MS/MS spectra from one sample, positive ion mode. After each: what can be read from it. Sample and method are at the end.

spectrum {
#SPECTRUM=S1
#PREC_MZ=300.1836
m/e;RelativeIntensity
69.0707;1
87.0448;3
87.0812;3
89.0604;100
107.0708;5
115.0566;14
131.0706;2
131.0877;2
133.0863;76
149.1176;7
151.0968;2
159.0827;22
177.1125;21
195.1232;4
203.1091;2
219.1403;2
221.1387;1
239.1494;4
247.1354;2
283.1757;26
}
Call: Ion C12H28NO7+, likely [M+NH4]+ of C12H24O7; structure open. The selected precursor is its M+2 isotope peak. The spectrum may be mixed. tR 47 s. Collision energy 27.5.

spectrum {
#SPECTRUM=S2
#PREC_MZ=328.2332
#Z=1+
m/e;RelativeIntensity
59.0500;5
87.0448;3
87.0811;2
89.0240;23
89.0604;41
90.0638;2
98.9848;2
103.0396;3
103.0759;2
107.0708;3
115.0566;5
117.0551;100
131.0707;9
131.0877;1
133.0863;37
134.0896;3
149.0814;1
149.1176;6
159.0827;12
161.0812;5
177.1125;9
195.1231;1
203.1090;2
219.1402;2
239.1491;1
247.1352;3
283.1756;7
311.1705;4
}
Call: Ion formula probably C14H34NO7+. The spectrum may be mixed. tR 47 s. Collision energy 27.5.
Peak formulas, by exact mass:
283.1756 C12H27O7+ (C2H7N lost)
177.1125 C8H17O4+
161.0812 C7H13O4+
149.1176 C7H17O3+
133.0863 C6H13O3+
131.0707 C6H11O3+
117.0551 C5H9O3+
89.0604 C4H9O2+
89.0240 C3H5O3+
59.0500 C3H7O+

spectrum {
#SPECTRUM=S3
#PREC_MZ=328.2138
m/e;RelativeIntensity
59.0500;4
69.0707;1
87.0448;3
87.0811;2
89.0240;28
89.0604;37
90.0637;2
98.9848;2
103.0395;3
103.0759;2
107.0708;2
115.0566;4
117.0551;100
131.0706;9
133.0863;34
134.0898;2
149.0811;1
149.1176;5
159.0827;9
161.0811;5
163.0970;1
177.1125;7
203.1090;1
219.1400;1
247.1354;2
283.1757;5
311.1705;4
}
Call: Small ions: 161.0811 C7H13O4+, 133.0863 C6H13O3+, 131.0706 C6H11O3+, 117.0551 C5H9O3+, 89.0604 C4H9O2+, 89.0240 C3H5O3+. Possible markers: 133.0863 (polyethylene glycol unit), 89.0604 (polyethylene glycol unit). The spectrum may be mixed. tR 48 s. Collision energy 27.5.

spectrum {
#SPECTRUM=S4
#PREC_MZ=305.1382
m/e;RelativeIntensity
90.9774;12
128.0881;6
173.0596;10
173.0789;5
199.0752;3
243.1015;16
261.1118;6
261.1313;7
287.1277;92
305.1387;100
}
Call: Precursor loses H2O to 287.1277. Formula candidates: C17H21O5+ (43% of fragment height). The first would be C17H20O5 as [M+H]+. Under C17H21O5+: main product ions: 287.1277 C17H19O4+, 243.1015 C15H15O3+, 173.0596 C11H9O2+. The spectrum may be mixed. tR 48 s. Collision energy 27.5.

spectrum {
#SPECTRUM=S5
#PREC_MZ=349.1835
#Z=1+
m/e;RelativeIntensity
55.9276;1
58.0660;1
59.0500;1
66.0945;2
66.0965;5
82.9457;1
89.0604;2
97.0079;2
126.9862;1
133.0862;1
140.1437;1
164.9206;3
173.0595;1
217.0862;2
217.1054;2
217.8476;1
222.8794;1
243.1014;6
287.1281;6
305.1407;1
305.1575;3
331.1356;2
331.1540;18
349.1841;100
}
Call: The ion is C14H30NaO8+. tR 48 s. Collision energy 27.5.

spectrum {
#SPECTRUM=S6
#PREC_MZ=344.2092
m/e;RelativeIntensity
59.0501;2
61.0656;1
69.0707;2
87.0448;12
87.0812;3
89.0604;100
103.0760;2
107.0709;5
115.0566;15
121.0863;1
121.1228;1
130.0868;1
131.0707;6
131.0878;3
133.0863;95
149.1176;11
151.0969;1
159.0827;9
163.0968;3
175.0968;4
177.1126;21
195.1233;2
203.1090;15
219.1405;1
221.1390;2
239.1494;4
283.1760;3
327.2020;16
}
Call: Small ions: 149.1176 C7H17O3+, 133.0863 C6H13O3+, 131.0707 C6H11O3+, 107.0709 C4H11O3+. Possible markers: 133.0863 (polyethylene glycol unit). The spectrum may be mixed. tR 48 s. Collision energy 27.5.

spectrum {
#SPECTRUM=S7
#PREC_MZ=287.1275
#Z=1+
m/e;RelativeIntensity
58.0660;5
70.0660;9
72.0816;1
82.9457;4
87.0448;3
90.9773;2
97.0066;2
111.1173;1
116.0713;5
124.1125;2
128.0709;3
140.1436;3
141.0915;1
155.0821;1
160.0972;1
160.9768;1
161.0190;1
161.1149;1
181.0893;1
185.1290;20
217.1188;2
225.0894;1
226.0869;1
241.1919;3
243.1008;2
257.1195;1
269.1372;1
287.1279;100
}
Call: Small ions: 140.1436 C9H18N+, 128.0709 C6H10NO2+, 124.1125 C8H14N+, 116.0713 C5H10NO2+. tR 48 s. Collision energy 27.5.

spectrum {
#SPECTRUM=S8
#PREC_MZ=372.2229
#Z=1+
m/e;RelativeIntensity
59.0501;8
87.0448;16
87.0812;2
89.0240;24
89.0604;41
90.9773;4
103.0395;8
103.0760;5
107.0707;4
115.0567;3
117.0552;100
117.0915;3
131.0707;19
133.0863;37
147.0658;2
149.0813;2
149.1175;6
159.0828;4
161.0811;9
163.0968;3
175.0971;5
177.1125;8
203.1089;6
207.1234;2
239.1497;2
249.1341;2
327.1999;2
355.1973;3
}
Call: Likely COC(=O)COCCOCCOCCOCCOCCOCCO (C15H30O9, [M+NH4]+). Class: Carboxylic acids and derivatives. tR 49 s. Collision energy 27.5.
Peak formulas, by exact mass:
177.1125 C8H17O4+ (*CCOCCOCCOCCO)
175.0971 C8H15O4+
161.0811 C7H13O4+
149.1175 C7H17O3+
133.0863 C6H13O3+ (*CCOCCOCCO)
131.0707 C6H11O3+
117.0552 C5H9O3+
103.0760 C5H11O2+
103.0395 C4H7O3+
89.0604 C4H9O2+ (*CCOCCO)
89.0240 C3H5O3+
87.0448 C4H7O2+
59.0501 C3H7O+
Chance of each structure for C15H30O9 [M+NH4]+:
COC(=O)COCCOCCOCCOCCOCCOCCO (0.71)
O=C(O)CCOCCOCCOCCOCCOCCOCCO (0.05)
not listed (0.24)

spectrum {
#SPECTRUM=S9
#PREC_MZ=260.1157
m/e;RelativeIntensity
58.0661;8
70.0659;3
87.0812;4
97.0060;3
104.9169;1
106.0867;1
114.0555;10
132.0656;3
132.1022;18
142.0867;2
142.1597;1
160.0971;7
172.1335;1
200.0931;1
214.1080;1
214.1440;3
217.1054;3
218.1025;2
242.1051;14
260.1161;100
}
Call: Precursor loses H2O to 242.1051. Small ions: 172.1335 C9H18NO2+, 142.0867 C7H12NO2+, 132.1022 C6H14NO2+, 114.0555 C5H8NO2+, 106.0867 C4H12NO2+. tR 49 s. Collision energy 27.5.

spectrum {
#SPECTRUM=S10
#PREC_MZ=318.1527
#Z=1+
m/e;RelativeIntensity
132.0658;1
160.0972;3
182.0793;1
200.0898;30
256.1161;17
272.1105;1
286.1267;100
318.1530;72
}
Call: Precursor loses CH4O to 286.1267. Formula candidates: C12H25NNaO7+ (100% of fragment height). The first would be C12H25NO7 as [M+Na]+. Under C12H25NNaO7+: fragment formulas: 286.1267 C11H21NNaO6+, 256.1161 C10H19NNaO5+, 200.0898 C7H15NNaO4+. tR 49 s. Collision energy 27.5.

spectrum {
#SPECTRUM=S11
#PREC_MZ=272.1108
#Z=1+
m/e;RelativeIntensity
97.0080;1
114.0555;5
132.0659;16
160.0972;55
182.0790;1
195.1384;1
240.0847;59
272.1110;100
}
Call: Precursor loses CH4O to 240.0847. Formula candidates: C10H19NNaO6+ (94% of fragment height). The first would be C10H19NO6 as [M+Na]+. Under C10H19NNaO6+: fragment formulas: 240.0847 C9H15NNaO5+, 160.0972 C7H14NO3+, 132.0659 C5H10NO3+, 114.0555 C5H8NO2+. tR 50 s. Collision energy 27.5.

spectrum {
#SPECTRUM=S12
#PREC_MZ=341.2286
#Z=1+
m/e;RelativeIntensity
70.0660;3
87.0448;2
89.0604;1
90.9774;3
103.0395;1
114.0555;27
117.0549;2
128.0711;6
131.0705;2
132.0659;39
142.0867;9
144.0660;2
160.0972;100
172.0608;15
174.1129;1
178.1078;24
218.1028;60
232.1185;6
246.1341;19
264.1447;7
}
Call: Ion formula probably C14H33N2O7+. This ion alone may not settle the call. tR 50 s. Collision energy 27.5.
Peak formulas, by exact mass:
264.1447 C11H22NO6+ (C3H11NO lost)
246.1341 C11H20NO5+ (C3H13NO2 lost)
178.1078 C7H16NO4+
172.0608 C7H10NO4+
160.0972 C7H14NO3+
142.0867 C7H12NO2+
132.0659 C5H10NO3+
128.0711 C6H10NO2+
114.0555 C5H8NO2+

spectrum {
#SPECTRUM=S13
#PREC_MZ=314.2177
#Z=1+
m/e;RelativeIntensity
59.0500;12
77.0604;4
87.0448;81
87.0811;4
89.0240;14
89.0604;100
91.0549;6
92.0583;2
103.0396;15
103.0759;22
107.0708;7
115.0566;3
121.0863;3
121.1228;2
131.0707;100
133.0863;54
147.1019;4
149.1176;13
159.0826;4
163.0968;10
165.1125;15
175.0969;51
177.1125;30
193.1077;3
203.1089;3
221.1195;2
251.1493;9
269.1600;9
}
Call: Ion C13H32NO7+, likely [M+NH4]+ of C13H28O7; structure open. Class: Organooxygen compounds. tR 50 s. Collision energy 27.5.
Peak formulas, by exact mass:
269.1600 C11H25O7+ (C2H7N lost)
251.1493 C11H23O6+ (C2H9NO lost)
165.1125 C7H17O4+
163.0968 C7H15O4+
149.1176 C7H17O3+
147.1019 C7H15O3+
133.0863 C6H13O3+
131.0707 C6H11O3+
107.0708 C4H11O3+
103.0759 C5H11O2+
103.0396 C4H7O3+
91.0549 C7H7+
89.0604 C4H9O2+
89.0240 C3H5O3+
87.0448 C4H7O2+
59.0500 C3H7O+

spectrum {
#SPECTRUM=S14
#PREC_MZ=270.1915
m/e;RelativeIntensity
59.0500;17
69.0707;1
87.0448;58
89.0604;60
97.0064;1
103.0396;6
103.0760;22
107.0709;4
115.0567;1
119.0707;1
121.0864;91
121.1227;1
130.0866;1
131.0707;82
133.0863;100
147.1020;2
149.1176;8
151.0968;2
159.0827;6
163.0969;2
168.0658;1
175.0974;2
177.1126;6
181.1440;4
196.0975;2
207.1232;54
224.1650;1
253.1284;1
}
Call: Ion C11H28NO6+, likely [M+NH4]+ of C11H24O6; structure open. Class: Organooxygen compounds. tR 50 s. Collision energy 27.5.
Peak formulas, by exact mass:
207.1232 C9H19O5+ (C2H9NO lost)
177.1126 C8H17O4+ (C3H11NO2 lost)
149.1176 C7H17O3+
133.0863 C6H13O3+
131.0707 C6H11O3+
121.0864 C5H13O3+
107.0709 C4H11O3+
103.0760 C5H11O2+
103.0396 C4H7O3+
89.0604 C4H9O2+
87.0448 C4H7O2+
59.0500 C3H7O+

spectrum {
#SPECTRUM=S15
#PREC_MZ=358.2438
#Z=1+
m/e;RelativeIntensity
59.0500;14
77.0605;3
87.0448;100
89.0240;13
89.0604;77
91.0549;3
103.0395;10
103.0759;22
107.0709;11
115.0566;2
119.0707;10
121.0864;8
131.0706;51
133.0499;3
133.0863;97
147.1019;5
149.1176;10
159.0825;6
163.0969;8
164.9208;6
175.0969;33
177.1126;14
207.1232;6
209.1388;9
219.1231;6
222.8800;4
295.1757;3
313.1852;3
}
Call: Ion formula probably C15H36NO8+. tR 51 s. Collision energy 27.5.
Peak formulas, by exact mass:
209.1388 C9H21O5+
177.1126 C8H17O4+
175.0969 C8H15O4+
163.0969 C7H15O4+
149.1176 C7H17O3+
147.1019 C7H15O3+
133.0863 C6H13O3+
131.0706 C6H11O3+
121.0864 C5H13O3+
119.0707 C5H11O3+
107.0709 C4H11O3+
103.0759 C5H11O2+
103.0395 C4H7O3+
89.0604 C4H9O2+
89.0240 C3H5O3+
87.0448 C4H7O2+
59.0500 C3H7O+
Chance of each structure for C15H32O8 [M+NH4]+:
COCCOCCOCCOCCOCCOCCOCCO (0.14)
OCCCOCCOCCOCCOCCOCCOCCO (0.11)
not listed (0.75)

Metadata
Source: Homo sapiens
MS platform: Thermo Q Exactive Orbitrap
Study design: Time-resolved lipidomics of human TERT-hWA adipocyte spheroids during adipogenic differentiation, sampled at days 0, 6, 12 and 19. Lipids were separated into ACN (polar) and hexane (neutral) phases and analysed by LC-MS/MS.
Time: day 0
Treatment: adipogenic differentiation cocktail
Strain: TERT-hWA
Extract: hexane phase
Method: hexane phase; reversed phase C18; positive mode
Material: Adipocyte spheroids
Dataset: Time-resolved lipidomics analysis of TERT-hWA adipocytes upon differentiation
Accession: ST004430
